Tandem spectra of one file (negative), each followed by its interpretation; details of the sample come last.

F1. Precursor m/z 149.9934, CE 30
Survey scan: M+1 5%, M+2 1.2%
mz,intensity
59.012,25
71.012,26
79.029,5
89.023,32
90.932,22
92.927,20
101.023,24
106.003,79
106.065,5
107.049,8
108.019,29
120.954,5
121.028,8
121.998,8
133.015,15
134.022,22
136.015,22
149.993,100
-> Best ion formula, uncertain: C5N3O3-. This scan alone may not settle the call. It comes off at 6.6 min.

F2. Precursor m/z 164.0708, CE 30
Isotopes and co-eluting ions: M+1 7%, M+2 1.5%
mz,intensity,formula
59.012,6,C2H3O2-
72.008,21,C2H2NO2- (loss of C7H8)
75.007,37,
85.028,5,C4H5O2- (loss of C5H5N)
119.049,9,C8H7O- (loss of CH3NO)
120.044,10,C7H6NO- (loss of C2H4O)
121.028,19,C7H5O2- (loss of C2H5N)
121.064,3,
129.018,11,
136.931,6,
147.044,100,C9H7O2- (loss of NH3)
164.071,87,C9H10NO2- (precursor)
-> Tentatively Phenylalanine, NC(Cc1ccccc1)C(=O)O (C9H11NO2, [M-H]-). Class: Carboxylic acids and derivatives. It comes off at 6.6 min.
Structure candidates for C9H11NO2 [M-H]-, most likely first: Phenylalanine, NC(Cc1ccccc1)C(=O)O (53%); none of these (47%)

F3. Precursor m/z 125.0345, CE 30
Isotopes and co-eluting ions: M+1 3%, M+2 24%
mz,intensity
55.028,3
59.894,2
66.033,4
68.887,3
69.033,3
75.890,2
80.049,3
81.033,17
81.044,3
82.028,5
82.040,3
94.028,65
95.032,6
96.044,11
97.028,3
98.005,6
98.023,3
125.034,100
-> Likely formula C5H6N2O2 ([M-H]-, ion C5H5N2O2-). It comes off at 6.7 min.

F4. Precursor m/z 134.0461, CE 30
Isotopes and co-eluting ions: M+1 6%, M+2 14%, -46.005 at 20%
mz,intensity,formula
92.024,61,C4H2N3- (loss of CH2N2)
107.035,7,C4H3N4- (loss of HCN)
115.002,3,
134.046,100,C5H4N5- (precursor)
-> Ion formula C5H4N5-; adduct and structure open. This scan alone may not settle the call. It comes off at 6.8 min.

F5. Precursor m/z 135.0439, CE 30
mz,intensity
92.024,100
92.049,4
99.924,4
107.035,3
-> Likely formula C8H8O2 ([M-H]-, ion C8H7O2-). The spectrum may be mixed. It comes off at 6.7 min.
Structure candidates for C8H8O2 [M-H]-, most likely first: Phenylacetic acid, O=C(O)Cc1ccccc1 (8%); 4-Hydroxyacetophenone, CC(=O)c1ccc(O)cc1 (7%); 3-Hydroxyacetophenone, CC(=O)c1cccc(O)c1 (6%); CC(O)=C1C=CC=CC1=O (4%); 4-Methylbenzoic acid, Cc1ccc(C(=O)O)cc1 (3%); none of these (72%)

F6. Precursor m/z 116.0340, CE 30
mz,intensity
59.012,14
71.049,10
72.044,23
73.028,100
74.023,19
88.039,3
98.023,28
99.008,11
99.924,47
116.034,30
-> Losses from the precursor: HNCO to 73.028. Small ions: 74.023 C2H4NO2-, 73.028 C3H5O2-, 72.044 C3H6NO-, 59.012 C2H3O2-. Possible markers: 74.023 (glycinate). Formula: undetermined. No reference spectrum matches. The spectrum may be mixed. It comes off at 6.5 min.

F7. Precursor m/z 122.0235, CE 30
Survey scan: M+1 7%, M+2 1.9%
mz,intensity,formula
66.033,2,C4H4N- (loss of C2O2)
94.028,42,C5H4NO- (loss of CO)
95.012,5,C5H3O2- (loss of HCN)
122.024,100,C6H4NO2- (precursor)
-> Likely formula C6H5NO2 ([M-H]-, ion C6H4NO2-). It comes off at 6.7 min.

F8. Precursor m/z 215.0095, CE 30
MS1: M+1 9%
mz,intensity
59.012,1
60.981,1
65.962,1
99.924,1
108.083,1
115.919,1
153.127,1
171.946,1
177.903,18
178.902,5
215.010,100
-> Reads as inorganic or metal-containing ion. It comes off at 6.6 min.

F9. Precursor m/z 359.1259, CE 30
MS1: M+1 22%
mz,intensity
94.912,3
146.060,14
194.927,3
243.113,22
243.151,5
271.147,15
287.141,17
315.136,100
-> Ion formula C18H19N2O6-; adduct and structure open. This scan alone may not settle the call. It comes off at 6.6 min.

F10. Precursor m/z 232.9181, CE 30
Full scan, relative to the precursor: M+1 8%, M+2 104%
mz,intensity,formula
87.007,100,C3H3O3-
115.002,12,C4H3O4-
116.906,29,
124.955,16,C3H3Cl2O-
151.039,5,
-> Best ion formula, uncertain: C5H4Cl3O4-. This ion alone may not settle the call. It comes off at 6.8 min.

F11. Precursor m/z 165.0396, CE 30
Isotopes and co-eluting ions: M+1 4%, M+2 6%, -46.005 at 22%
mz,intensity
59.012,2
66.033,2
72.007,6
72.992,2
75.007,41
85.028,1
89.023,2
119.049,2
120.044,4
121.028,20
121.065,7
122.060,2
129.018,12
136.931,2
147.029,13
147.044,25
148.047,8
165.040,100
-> Ion formula C5H9O6-; adduct and structure open. It comes off at 6.7 min.

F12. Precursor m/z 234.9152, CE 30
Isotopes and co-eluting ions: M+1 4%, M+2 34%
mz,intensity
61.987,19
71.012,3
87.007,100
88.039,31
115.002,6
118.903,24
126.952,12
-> Formula: undetermined. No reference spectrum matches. It comes off at 6.8 min.

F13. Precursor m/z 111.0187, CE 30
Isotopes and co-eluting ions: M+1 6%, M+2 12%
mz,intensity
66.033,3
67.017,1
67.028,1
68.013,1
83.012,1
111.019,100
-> Likely formula C4H4N2O2 ([M-H]-, ion C4H3N2O2-). It comes off at 6.8 min.

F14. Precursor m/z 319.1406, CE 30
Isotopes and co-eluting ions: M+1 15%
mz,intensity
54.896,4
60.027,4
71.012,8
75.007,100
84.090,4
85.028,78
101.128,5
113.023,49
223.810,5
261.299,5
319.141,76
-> Candidate ion formulas, none certain: C14H23O8- (69% of fragment height); C15H19N4O4- (69% of fragment height). Top candidate: [M-H]- of C14H24O8. Under C14H23O8-: main product ions: 113.023 C5H5O3-, 85.028 C4H5O2-, 75.007 C2H3O3-, 71.012 C3H3O2-. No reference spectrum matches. It comes off at 6.6 min.

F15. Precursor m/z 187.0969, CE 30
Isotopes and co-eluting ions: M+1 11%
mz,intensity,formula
59.012,5,C2H3O2-
99.925,25,
117.927,4,
125.096,100,C8H13O- (loss of CH2O3)
143.107,4,C8H15O2- (loss of CO2)
143.915,5,
156.959,4,
187.097,75,C9H15O4- (precursor)
-> Tentatively Azelaic acid, O=C(O)CCCCCCCC(=O)O (C9H16O4, [M-H]-). Class: Fatty Acyls. It comes off at 6.6 min.
Structure candidates for C9H16O4 [M-H]-, most likely first: Azelaic acid, O=C(O)CCCCCCCC(=O)O (54%); 3-ethylheptanedioic acid, CCC(CCCC(=O)O)CC(=O)O (6%); 3,4-dimethylheptanedioic acid, CC(CCC(=O)O)C(C)CC(=O)O (5%); none of these (35%)

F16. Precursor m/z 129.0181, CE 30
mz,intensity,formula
55.017,16,C3H3O- (loss of C2H2O3)
57.033,6,C3H5O- (loss of C2O3)
58.028,6,
59.012,7,C2H3O2- (loss of C3H2O2)
61.987,10,
71.012,17,C3H3O2- (loss of C2H2O2)
73.028,6,C3H5O2- (loss of C2O2)
74.023,5,
82.028,19,
84.044,8,
85.028,100,C4H5O2- (loss of CO2)
85.064,7,
86.060,10,
88.039,99,
101.023,29,C4H5O3- (loss of CO)
112.039,21,
129.018,60,C5H5O4- (precursor)
-> Best ion formula, uncertain: C5H5O4-. May be an in-source fragment. The spectrum may be mixed. It comes off at 6.6 min.

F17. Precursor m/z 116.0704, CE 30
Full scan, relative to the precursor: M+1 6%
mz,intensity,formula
59.012,5,C2H3O2- (loss of C3H7N)
71.012,3,C3H3O2- (loss of C2H7N)
71.049,4,C4H7O- (loss of CH3NO)
72.044,10,C3H6NO- (loss of C2H4O)
73.028,49,C3H5O2- (loss of C2H5N)
74.023,5,C2H4NO2- (loss of C3H6)
88.039,2,
98.023,12,
99.007,8,
99.924,21,
116.070,100,C5H10NO2- (precursor)
-> Likely formula C5H11NO2 ([M-H]-, ion C5H10NO2-). It comes off at 6.8 min.

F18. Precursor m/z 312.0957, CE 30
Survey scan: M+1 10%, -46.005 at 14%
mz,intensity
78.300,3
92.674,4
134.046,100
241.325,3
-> Best ion formula, uncertain: C11H14N5O6-. It comes off at 6.6 min.

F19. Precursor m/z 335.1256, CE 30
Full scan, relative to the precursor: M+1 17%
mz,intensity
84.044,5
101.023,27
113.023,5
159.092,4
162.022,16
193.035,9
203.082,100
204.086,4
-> Losses from the precursor: C5H8O4 to 203.082. Candidate ion formulas, none certain: C16H19N2O6- (87% of fragment height). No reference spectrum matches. It comes off at 6.5 min.

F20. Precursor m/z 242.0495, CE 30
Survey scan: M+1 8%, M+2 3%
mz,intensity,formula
109.039,5,
110.023,16,C5H4NO2-
124.006,91,C2H6NO3S- taurine
162.019,23,
174.955,12,
200.056,4,
242.049,100,C10H12NO4S- (precursor)
-> [M-H]- of C10H13NO4S, probably phenylacetyltaurine, O=C(Cc1ccccc1)NCCS(=O)(=O)O. Class: Benzene and substituted derivatives. It comes off at 6.7 min.
Structure candidates for C10H13NO4S [M-H]-, most likely first: phenylacetyltaurine, O=C(Cc1ccccc1)NCCS(=O)(=O)O (74%); none of these (26%)

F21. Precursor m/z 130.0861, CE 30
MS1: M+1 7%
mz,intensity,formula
57.033,1,C3H5O- (loss of C3H7NO)
58.028,1,C2H4NO- (loss of C4H8O)
59.012,2,C2H3O2- (loss of C4H9N)
61.987,2,
69.033,1,C4H5O- (loss of C2H7NO)
71.012,2,C3H3O2- (loss of C3H9N)
73.028,5,C3H5O2- (loss of C3H7N)
75.007,2,
85.028,3,C4H5O2- (loss of C2H7N)
85.064,2,C5H9O- (loss of CH3NO)
86.060,3,C4H8NO- (loss of C2H4O)
87.044,4,C4H7O2- (loss of C2H5N)
88.039,11,C3H6NO2- (loss of C3H6)
101.023,2,
102.987,7,
112.039,2,
113.023,2,
130.086,100,C6H12NO2- (precursor)
-> Best ion formula, uncertain: C6H12NO2-. It comes off at 6.8 min.

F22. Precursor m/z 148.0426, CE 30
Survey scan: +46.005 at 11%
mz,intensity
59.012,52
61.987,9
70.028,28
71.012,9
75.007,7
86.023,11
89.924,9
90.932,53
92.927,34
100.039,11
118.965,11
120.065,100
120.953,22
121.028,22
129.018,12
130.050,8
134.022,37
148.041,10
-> Losses from the precursor: CH4S to 100.039. Small ions: 86.023 C3H4NO2-, 71.012 C3H3O2-, 70.028 C3H4NO-, 59.012 C2H3O2-. Formula: undetermined. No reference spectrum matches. It comes off at 6.7 min.

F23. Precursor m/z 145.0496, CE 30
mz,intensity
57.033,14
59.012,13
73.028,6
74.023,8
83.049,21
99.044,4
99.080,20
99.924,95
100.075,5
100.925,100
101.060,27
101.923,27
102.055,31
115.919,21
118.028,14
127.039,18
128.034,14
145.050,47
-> Small ions: 73.028 C3H5O2-, 59.012 C2H3O2-, 57.033 C3H5O-. Formula: undetermined. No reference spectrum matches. The spectrum may be mixed. It comes off at 6.7 min.

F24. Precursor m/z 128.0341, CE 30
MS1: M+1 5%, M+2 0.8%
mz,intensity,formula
82.028,2,C4H4NO- (loss of CH2O2)
84.044,1,C4H6NO- (loss of CO2)
85.028,4,C4H5O2- (loss of HNCO)
101.023,2,C4H5O3- (loss of HCN)
128.034,100,C5H6NO3- (precursor)
-> Best ion formula, uncertain: C5H6NO3-. This scan alone may not settle the call. It comes off at 6.7 min.

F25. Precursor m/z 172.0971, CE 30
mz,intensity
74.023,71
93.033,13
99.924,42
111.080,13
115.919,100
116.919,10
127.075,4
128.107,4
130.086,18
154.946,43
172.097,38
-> Likely formula C8H15NO3 ([M-H]-, ion C8H14NO3-). The spectrum may be mixed. It comes off at 6.7 min.

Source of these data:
Organism or sample type: Mus musculus
Instrument: Thermo Q Exactive Orbitrap
Method: negative mode
Material: kidney
Strain: C57BL/6
Time: day 21 after surgery
Treatment: sham surgery
Study: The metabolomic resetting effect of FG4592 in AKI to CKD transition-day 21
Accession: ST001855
